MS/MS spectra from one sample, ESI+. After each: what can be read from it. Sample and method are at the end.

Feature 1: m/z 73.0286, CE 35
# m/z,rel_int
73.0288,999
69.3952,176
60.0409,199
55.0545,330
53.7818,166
The ion is C3H5O2+. Possibly formed in the source. RT 8.7 min.

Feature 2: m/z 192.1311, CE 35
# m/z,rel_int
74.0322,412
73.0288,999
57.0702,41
Ion C9H19O4+, likely [M+H]+ of C9H18O4; structure open. The selected precursor is its M+1 isotope peak. RT 8.7 min.

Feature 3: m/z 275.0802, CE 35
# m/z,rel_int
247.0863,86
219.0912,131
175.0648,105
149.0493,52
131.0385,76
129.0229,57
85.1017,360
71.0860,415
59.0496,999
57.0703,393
Fragments with one fitting formula: 85.1017 C6H13+, 71.0860 C5H11+, 59.0496 C3H7O+, 57.0703 C4H9+. Formula candidates: C8H21O6P2+ (74% of fragment height). The spectrum may be mixed. RT 8.7 min.

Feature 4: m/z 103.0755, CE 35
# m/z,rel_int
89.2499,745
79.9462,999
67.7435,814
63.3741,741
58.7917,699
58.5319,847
The ion is C5H11O2+. A better scan would help confirm this. Some main peaks are unassigned, so the spectrum may be mixed. RT 8.7 min.

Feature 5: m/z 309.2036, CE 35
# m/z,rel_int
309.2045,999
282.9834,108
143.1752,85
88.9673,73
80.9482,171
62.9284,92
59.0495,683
[M+Na]+ of C16H30O4, probably 2,2,4-Trimethyl-1,3-pentadienol diisobutyrate, CC(C)C(=O)OCC(C)(C)C(OC(=O)C(C)C)C(C)C. Likely class: Carboxylic acids and derivatives. This ion alone may not settle the call. RT 8.7 min.
Peak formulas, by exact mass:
  59.0495: C3H7O+
  309.2045: C16H30NaO4+ precursor

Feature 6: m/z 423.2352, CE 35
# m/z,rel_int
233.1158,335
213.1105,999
Tentative composition C21H36NaO7+. A better scan would help confirm this. RT 8.7 min.
Peak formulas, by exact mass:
  213.1105: C9H18NaO4+
  233.1158: C12H18NaO3+

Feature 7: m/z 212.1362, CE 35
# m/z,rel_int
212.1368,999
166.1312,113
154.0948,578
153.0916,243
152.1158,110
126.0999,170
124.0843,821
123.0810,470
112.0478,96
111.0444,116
The ion is C12H19O3+. The selected precursor is its M+1 isotope peak. RT 8.7 min.

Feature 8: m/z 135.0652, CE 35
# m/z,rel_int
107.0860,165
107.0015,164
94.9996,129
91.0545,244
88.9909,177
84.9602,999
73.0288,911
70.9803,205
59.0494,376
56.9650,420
Ion C5H11O4+, likely [M+H]+ of C5H10O4; structure open. Some main peaks are unassigned, so the spectrum may be mixed. The spectrum may be mixed. RT 8.7 min.

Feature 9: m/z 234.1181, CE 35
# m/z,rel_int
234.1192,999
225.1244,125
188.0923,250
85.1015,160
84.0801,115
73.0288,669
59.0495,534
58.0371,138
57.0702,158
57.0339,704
Fragments with one fitting formula: 85.1015 C6H13+, 73.0288 C3H5O2+, 59.0495 C3H7O+, 57.0702 C4H9+, 57.0339 C3H5O+. RT 8.8 min.

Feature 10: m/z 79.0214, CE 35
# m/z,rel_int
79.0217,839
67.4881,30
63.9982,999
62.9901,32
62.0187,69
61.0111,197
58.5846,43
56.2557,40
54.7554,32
[M+H]+ of C2H6OS, probably Dimethyl sulfoxide, C[S+](C)[O-]. A better scan would help confirm this. RT 8.8 min.
Peak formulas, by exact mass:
  61.0111: C2H5S+ (loss of H2O)
  79.0217: C2H7OS+ precursor
Possible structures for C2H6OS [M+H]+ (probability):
  Dimethyl sulfoxide, C[S+](C)[O-] 84%
  none of these 16%

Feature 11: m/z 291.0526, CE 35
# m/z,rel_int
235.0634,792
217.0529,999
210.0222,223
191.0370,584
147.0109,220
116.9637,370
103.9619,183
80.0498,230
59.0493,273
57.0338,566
Neutral losses: C2H2O3 to 217.0529. Fragments with one fitting formula: 80.0498 C5H6N+, 59.0493 C3H7O+, 57.0338 C3H5O+. Formula candidates: C5H16N4O6PS+ (57% of fragment height). RT 8.8 min.

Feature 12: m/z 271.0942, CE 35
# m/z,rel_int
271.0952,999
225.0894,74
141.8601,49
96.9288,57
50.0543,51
Tentative composition C14H16NaO4+. RT 8.8 min.

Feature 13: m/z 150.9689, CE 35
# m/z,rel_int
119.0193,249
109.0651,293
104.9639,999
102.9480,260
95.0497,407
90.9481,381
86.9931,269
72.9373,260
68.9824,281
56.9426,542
Reads as inorganic or metal-containing ion. RT 8.8 min.

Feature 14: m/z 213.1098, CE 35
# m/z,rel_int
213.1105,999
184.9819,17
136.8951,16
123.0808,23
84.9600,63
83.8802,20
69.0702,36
The ion is C9H18NaO4+. This ion alone may not settle the call. RT 8.8 min.

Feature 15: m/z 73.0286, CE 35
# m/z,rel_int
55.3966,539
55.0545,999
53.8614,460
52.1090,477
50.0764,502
The ion is C3H5O2+. Possibly formed in the source. Some main peaks are unassigned, so the spectrum may be mixed. RT 8.8 min.

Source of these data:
Sample origin: Vibrio cholerae
Instrument: Thermo Fusion Orbitrap
Study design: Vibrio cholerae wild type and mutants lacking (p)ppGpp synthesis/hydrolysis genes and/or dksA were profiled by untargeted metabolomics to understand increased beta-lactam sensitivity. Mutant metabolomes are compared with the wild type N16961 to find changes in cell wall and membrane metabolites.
Method: rp pos
Material: bacterial cells
Strain: N16961 background
Sample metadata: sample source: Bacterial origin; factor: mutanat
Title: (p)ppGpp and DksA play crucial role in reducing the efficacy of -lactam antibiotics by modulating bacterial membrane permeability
